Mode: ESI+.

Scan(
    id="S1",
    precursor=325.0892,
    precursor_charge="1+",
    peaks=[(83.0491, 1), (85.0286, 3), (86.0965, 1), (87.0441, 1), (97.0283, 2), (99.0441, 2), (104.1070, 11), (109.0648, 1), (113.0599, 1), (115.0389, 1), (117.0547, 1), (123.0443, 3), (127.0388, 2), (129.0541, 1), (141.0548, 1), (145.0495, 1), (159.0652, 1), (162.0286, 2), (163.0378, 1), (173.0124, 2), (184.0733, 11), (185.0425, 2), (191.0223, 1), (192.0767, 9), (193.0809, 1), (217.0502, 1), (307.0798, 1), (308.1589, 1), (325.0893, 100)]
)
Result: Fragments with one fitting formula: 117.0547 C5H9O3+, 115.0389 C5H7O3+, 104.1070 C5H14NO+, 87.0441 C4H7O2+, 86.0965 C5H12N+, 85.0286 C4H5O2+. Commonly read as 104.1070 (choline), though other structures fit. No formula scored well. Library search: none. RT = 29 s

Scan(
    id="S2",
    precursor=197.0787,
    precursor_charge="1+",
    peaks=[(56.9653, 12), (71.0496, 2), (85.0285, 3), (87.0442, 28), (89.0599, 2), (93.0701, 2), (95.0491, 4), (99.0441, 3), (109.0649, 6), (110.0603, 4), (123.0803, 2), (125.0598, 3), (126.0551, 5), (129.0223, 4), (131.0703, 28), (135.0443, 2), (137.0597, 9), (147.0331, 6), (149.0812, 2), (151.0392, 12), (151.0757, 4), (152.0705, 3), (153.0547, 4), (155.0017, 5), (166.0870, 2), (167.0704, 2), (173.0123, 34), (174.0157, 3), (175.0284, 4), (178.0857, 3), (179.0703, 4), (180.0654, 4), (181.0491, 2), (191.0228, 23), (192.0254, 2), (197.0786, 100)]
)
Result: Best ion formula, uncertain: C8H14NaO4+. This scan alone may not settle the call. RT = 29 s

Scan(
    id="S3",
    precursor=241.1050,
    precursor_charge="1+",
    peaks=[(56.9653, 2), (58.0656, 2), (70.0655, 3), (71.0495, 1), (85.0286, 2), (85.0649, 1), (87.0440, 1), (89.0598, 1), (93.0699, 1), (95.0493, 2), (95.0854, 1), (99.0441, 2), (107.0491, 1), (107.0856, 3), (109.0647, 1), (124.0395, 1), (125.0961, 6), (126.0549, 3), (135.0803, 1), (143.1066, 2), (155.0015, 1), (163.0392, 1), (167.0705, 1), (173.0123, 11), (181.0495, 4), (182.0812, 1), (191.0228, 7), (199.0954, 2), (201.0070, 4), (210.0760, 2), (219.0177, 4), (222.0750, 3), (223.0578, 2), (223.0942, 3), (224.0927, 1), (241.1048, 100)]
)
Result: Mass differences fit H2O to 223.0942, C2H2O to 199.0954. Fragments with one fitting formula: 95.0854 C7H11+, 89.0598 C4H9O2+, 87.0440 C4H7O2+, 85.0286 C4H5O2+, 71.0495 C4H7O+, 70.0655 C4H8N+, 58.0656 C3H8N+. Commonly read as 70.0655 (proline immonium), though other structures fit. No formula scored well. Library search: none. RT = 29 s

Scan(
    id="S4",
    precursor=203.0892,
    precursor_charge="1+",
    peaks=[(85.0285, 5, "C4H5O2+"), (97.0649, 4, "C6H9O+"), (98.0966, 6), (99.0441, 5, "C5H7O2+"), (116.1070, 4), (125.0598, 6, "C7H9O2+ (H7NaO3 lost)"), (143.0340, 7), (144.1019, 11), (153.0183, 4), (158.1178, 4), (167.0705, 8), (171.0629, 100, "C6H12NaO4+ (CH4O lost)"), (172.0663, 8), (203.0891, 38, "C7H16NaO5+ (precursor)")]
)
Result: Likely formula C7H16O5 ([M+Na]+, ion C7H16NaO5+). This scan alone may not settle the call. RT = 30 s.
Chance of each structure for C7H16O5 [M+Na]+: COC(CC(O)C(O)CO)OC (in silico) (0.07) | COC(OC)C(O)C(O)C(C)O (in silico) (0.04) | not listed (0.89)

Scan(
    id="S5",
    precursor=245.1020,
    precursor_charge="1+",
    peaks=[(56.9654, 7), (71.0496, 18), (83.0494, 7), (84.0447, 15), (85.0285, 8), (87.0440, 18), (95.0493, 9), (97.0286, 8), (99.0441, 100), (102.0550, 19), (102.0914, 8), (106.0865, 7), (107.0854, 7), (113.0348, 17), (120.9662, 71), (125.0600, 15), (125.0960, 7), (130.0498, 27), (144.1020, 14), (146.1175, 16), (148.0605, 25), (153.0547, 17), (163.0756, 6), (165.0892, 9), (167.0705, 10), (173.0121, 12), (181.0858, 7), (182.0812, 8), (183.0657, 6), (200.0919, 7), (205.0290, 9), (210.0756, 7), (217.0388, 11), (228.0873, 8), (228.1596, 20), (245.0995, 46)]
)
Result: Composition C11H17O6+; not identified further. This scan alone may not settle the call. RT = 30 s

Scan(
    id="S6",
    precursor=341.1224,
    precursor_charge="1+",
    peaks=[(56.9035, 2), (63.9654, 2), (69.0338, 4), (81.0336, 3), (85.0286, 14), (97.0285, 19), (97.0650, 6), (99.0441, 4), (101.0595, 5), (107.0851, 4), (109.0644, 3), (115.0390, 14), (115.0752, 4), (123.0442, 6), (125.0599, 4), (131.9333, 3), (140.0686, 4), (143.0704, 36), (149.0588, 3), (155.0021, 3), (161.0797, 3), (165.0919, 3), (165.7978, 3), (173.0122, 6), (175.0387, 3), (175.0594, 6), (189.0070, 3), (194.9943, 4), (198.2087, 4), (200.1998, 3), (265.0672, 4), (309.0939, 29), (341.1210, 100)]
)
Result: Fragments with one fitting formula: 165.0919 C10H13O2+, 115.0390 C5H7O3+, 107.0851 C8H11+, 85.0286 C4H5O2+. No formula scored well. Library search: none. RT = 30 s

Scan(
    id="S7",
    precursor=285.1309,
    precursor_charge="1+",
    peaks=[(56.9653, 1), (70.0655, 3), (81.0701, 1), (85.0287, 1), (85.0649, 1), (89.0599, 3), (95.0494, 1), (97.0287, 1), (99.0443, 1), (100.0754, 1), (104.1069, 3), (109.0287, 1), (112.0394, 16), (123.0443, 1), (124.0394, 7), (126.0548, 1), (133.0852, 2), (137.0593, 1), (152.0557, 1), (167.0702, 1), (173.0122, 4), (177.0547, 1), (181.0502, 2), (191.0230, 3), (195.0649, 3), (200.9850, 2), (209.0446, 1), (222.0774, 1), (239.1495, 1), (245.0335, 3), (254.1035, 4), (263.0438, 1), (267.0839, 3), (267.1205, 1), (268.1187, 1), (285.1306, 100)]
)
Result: Fragments with one fitting formula: 112.0394 C5H6NO2+, 104.1069 C5H14NO+, 95.0494 C6H7O+, 89.0599 C4H9O2+, 85.0287 C4H5O2+, 81.0701 C6H9+, 70.0655 C4H8N+. Commonly read as 104.1069 (choline), 89.0599 (polyethylene glycol unit), 70.0655 (proline immonium), though other structures fit. No formula scored well. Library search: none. RT = 31 s

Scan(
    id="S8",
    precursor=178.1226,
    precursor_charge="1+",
    peaks=[(55.0184, 2, "C3H3O+"), (55.9349, 4), (56.9653, 4), (58.0657, 16, "C3H8N+"), (71.0494, 4, "C4H7O+"), (73.0287, 7), (79.0545, 3, "C6H7+ (C5H9NO lost)"), (81.0339, 2, "C5H5O+ (C6H11N lost)"), (81.0701, 4, "C6H9+ (C5H7NO lost)"), (88.9684, 2), (91.0543, 9, "C7H7+ (C4H9NO lost)"), (95.0491, 3, "C6H7O+ (C5H9N lost)"), (97.0650, 2, "C6H9O+ (C5H7N lost)"), (99.0441, 6), (105.0336, 11, "C7H5O+ (C4H11N lost)"), (105.0699, 3, "C8H9+ (C3H7NO lost)"), (107.0857, 2, "C8H11+ (C3H5NO lost)"), (109.0648, 2, "C7H9O+ (C4H7N lost)"), (113.0598, 7), (119.0493, 40, "C8H7O+ (C3H9N lost)"), (120.0526, 4), (123.0444, 3), (125.9612, 2), (128.9508, 13), (135.9456, 4), (141.0547, 2), (146.9614, 6), (147.0441, 4), (151.0395, 3), (151.0754, 3), (153.0503, 7), (153.9559, 3), (155.9749, 2), (159.0654, 3), (173.0122, 3), (178.1228, 100, "C11H16NO+ (precursor)")]
)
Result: Tentatively trimethyl(phenacyl)azanium, C[N+](C)(C)CC(=O)c1ccccc1 or a related isomer (C11H16NO, [M]+). RT = 31 s.
Chance of each structure for C11H16NO [M]+: trimethyl(phenacyl)azanium, C[N+](C)(C)CC(=O)c1ccccc1 (0.49) | not listed (0.51)

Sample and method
Sample origin: Homo sapiens
Instrument: Q Exactive
Sample metadata: material: arm skin swab; extract: ethanol-water (9:1); time: day 8; method: C18 reverse phase, positive ESI, Q Exactive
